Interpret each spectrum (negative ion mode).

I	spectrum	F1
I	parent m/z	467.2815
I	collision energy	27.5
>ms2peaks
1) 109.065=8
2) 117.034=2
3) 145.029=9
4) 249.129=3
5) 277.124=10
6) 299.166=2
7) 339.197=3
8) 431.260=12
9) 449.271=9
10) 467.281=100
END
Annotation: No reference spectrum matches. No confident formula. Mass differences fit H2O to 449.271, 2 H2O to 431.260.

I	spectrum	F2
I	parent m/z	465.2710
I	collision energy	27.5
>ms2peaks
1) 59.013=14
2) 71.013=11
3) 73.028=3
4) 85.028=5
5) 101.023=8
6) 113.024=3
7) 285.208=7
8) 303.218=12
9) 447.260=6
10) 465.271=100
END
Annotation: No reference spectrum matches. Candidate ion formulas, none certain: C23H37N4O6- (score 0.24, explains 97%). Mass differences fit H2O to 447.260, C6H10O5 to 303.218, C6H12O6 to 285.208.

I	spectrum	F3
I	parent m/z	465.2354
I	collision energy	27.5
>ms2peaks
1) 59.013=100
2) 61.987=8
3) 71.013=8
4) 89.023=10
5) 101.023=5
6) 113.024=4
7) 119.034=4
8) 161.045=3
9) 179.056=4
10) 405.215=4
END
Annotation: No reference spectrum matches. Candidate ion formulas, none certain: C22H33N4O7- (score 0.16, explains 83%).

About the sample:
Source given for the study: Michelia maudiae
MS platform: Q Exactive
Study: Reference metabolome of Michelia maudiae, several tissues, redundant spectra removed
